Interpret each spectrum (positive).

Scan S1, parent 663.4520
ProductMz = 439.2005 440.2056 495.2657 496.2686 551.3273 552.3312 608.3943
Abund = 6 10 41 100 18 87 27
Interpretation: Likely Tris(2,4-di-tert-butylphenyl)phosphate, CC(C)(C)c1ccc(OP(=O)(Oc2ccc(C(C)(C)C)cc2C(C)(C)C)Oc2ccc(C(C)(C)C)cc2C(C)(C)C)c(C(C)(C)C)c1 (C42H63O4P, [M+H]+). Observed at 21.3 min.

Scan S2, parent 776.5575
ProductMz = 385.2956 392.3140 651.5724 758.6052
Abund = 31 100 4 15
annotation = - [C24H42NO3+] [C44H75O3+] -
Interpretation: Ion formula probably C45H79NO7P+. This scan alone may not settle the call. Confidence 0.82. Observed at 21.5 min.

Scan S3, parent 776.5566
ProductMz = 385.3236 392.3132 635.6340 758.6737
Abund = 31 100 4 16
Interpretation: The ion is C45H79NO7P+. This scan alone may not settle the call. Observed at 21.7 min.

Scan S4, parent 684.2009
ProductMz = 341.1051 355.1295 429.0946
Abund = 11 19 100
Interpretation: Reads as siloxane background ion. This scan alone may not settle the call. Confidence 0.93. Observed at 21.7 min.

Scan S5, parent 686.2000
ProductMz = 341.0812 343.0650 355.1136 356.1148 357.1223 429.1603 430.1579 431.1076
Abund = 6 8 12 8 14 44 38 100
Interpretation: Reads as siloxane background ion. This scan alone may not settle the call. Confidence 0.93. Observed at 21.8 min.

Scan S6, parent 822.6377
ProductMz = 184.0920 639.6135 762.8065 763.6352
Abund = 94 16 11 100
annotation = - - - [C47H88O5P+]
Interpretation: Ion formula probably C48H89NO7P+. This scan alone may not settle the call. Confidence 0.71. Observed at 21.8 min.

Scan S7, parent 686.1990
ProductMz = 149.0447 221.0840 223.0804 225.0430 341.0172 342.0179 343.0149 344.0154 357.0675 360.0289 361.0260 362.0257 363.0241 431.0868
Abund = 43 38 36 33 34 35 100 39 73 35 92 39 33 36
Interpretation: Reads as siloxane background ion. Confidence 0.95. Observed at 21.8 min.

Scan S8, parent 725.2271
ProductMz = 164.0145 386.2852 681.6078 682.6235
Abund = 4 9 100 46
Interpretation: Ion formula probably C33H41O18+. This scan alone may not settle the call. Some main peaks are unassigned, so the spectrum may be mixed. Observed at 21.8 min.

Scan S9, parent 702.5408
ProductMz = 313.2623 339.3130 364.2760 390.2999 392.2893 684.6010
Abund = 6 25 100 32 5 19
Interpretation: The ion is C39H77NO7P+. Class: Glycerophospholipids. This scan alone may not settle the call. Confidence 0.94. Observed at 21.9 min.

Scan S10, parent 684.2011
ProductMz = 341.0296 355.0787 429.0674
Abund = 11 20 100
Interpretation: Reads as siloxane background ion. This scan alone may not settle the call. Confidence 0.93. Observed at 21.9 min.

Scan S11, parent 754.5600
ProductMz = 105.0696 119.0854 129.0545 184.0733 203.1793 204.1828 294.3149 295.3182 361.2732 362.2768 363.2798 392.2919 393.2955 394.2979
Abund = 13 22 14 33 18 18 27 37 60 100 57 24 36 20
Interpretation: By mass alone: 129.0545 C6H9O3+, 119.0854 C9H11+, 105.0696 C8H9+. No formula scored well. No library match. Observed at 21.9 min.

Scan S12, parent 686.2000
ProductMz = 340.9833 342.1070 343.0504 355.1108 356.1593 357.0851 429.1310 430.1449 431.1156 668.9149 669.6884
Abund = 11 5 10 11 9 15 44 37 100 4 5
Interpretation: Reads as siloxane background ion. This scan alone may not settle the call. Confidence 0.93. Observed at 21.9 min.

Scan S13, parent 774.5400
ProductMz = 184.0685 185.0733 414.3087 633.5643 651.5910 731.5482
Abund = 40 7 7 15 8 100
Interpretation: Ion formula probably C45H77NO7P+. This scan alone may not settle the call. Some main peaks are unassigned, so the spectrum may be mixed. Observed at 22.0 min.

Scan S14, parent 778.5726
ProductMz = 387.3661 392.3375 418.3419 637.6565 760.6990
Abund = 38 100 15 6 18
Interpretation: The ion is C45H81NO7P+. This scan alone may not settle the call. Observed at 22.0 min.

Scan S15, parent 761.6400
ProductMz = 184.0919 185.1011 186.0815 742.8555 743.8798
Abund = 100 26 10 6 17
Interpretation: Ion formula probably C43H88N2O6P+. The selected precursor is its M+2 isotope peak. Observed at 22.1 min.

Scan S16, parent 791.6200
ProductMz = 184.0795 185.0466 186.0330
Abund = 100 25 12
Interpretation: Ion formula probably C47H84NO8+. The selected precursor is its M+1 isotope peak. Observed at 22.2 min.

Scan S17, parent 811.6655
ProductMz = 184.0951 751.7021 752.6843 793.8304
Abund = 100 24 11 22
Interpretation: The ion is C47H92N2O6P+. This scan alone may not settle the call. Observed at 22.2 min.

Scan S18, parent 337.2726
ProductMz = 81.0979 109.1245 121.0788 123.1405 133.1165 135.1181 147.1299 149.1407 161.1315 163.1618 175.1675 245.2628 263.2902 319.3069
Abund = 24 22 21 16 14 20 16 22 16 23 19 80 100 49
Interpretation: Ion formula probably C21H37O3+. Some main peaks are unassigned, so the spectrum may be mixed. Observed at 22.5 min.

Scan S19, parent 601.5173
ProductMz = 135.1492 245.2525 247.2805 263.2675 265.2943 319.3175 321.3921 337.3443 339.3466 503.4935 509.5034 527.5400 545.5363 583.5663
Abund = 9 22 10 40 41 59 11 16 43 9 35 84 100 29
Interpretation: Ion formula probably C39H69O4+. This scan alone may not settle the call. Observed at 22.5 min.

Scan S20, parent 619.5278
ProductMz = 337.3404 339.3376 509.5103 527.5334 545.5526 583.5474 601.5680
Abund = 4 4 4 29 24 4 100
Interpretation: Ion formula probably C39H71O5+. This scan alone may not settle the call. Some main peaks are unassigned, so the spectrum may be mixed. Observed at 22.6 min.

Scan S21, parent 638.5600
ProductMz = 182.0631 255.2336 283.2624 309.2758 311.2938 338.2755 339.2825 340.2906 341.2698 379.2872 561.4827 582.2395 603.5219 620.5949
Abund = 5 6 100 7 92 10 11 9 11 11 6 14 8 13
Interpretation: Tentative formulas, best first: C41H72N3O2+ (49% of fragment height). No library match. Observed at 22.6 min.

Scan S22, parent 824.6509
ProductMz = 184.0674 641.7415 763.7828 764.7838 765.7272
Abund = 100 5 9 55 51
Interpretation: Ion formula probably C48H91NO7P+. Some main peaks are unassigned, so the spectrum may be mixed. Observed at 22.7 min.

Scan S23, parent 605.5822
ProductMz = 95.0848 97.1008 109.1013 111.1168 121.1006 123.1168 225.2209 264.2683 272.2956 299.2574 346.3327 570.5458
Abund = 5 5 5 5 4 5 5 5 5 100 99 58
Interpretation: Reads as inorganic or metal-containing ion. This scan alone may not settle the call. Confidence 0.78. Observed at 22.7 min.

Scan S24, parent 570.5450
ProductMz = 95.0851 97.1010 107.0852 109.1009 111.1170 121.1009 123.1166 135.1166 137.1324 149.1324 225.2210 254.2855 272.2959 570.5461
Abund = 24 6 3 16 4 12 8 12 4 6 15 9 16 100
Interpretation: By mass alone: 149.1324 C11H17+, 137.1324 C10H17+, 135.1166 C10H15+, 123.1166 C9H15+, 121.1009 C9H13+, 111.1170 C8H15+, 109.1009 C8H13+, 107.0852 C8H11+, 97.1010 C7H13+, 95.0851 C7H11+. No formula scored well. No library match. Observed at 22.7 min.

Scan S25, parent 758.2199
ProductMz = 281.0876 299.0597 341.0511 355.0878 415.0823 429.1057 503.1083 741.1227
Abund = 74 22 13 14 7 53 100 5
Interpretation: Reads as siloxane background ion. This scan alone may not settle the call. Confidence 0.93. Observed at 22.8 min.

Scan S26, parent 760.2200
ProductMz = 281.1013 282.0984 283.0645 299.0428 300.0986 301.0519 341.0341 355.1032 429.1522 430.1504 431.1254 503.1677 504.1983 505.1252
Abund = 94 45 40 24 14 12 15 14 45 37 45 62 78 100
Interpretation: Reads as siloxane background ion. This scan alone may not settle the call. Confidence 0.93. Observed at 22.8 min.

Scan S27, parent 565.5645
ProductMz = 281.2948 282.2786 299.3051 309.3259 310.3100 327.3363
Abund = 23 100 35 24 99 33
annotation = [C18H37N2+] [C18H36NO+] [C18H39N2O+] [C20H41N2+] [C20H40NO+] [C20H43N2O+]
Interpretation: [M+H]+ of C36H72N2O2; probably N-[2-(hexadecanoylamino)ethyl]octadecanamide, CCCCCCCCCCCCCCCCCC(=O)NCCNC(=O)CCCCCCCCCCCCCCC or a near isomer. Class: Fatty Acyls. Confidence 0.73. Observed at 22.9 min.
Structure candidates for C36H72N2O2 [M+H]+, most likely first: N-[2-(hexadecanoylamino)ethyl]octadecanamide, CCCCCCCCCCCCCCCCCC(=O)NCCNC(=O)CCCCCCCCCCCCCCC: 0.73 | not listed: 0.27

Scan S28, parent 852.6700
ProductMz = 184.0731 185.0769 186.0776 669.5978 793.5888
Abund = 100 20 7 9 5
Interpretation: A weak lead: PC O-42:5, C50H92NO7P, [M+H]+. The selected precursor is its M+2 isotope peak. Confidence 0.64. Observed at 23.0 min.

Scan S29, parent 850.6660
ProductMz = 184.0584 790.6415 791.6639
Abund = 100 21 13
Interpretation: The ion is C50H93NO7P+. This scan alone may not settle the call. Observed at 23.1 min.

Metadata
Species: Homo sapiens
MS platform: LTQ Velos ETD
Material: blood plasma
Method: LC-MS/MS lipidomics, positive mode
Data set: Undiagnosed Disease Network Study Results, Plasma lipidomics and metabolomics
